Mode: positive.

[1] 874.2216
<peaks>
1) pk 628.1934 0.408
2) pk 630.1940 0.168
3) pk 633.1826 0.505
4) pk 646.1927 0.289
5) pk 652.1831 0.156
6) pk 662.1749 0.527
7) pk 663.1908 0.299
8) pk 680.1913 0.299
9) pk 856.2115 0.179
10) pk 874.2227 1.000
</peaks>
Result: Neutral losses: H2O to 856.2115. Observed at 82 s.

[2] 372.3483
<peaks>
1) pk 69.0733 0.062
2) pk 95.0868 0.082
3) pk 97.1031 0.057
4) pk 301.2870 0.062
5) pk 309.3183 0.091
6) pk 319.3010 0.187 <C22H39O+ (loss of 2 H2O + NH3)>
7) pk 336.3268 0.237 <C22H42NO+ (loss of 2 H2O)>
8) pk 337.3092 0.371 <C22H41O2+ (loss of H2O + NH3)>
9) pk 354.3362 1.000 <C22H44NO2+ (loss of H2O)>
10) pk 372.3467 0.708 <precursor>
</peaks>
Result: Likely formula C22H45NO3 ([M+H]+, ion C22H46NO3+). Observed at 80 s.

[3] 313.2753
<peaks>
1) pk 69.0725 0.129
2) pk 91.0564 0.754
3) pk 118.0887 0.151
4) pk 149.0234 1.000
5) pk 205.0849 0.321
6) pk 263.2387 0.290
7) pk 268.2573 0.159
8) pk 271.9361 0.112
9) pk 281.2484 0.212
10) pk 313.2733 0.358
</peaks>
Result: Neutral losses: CH4O to 281.2484. Observed at 82 s.

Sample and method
Source: Homo sapiens
This injection: method: QTOF positive mode; material: white subcutaneous adipose tissue
Project: Metabolomics Workbench ST000662 - GNPS - Lipidomics of hormone-sensitive lipase variants
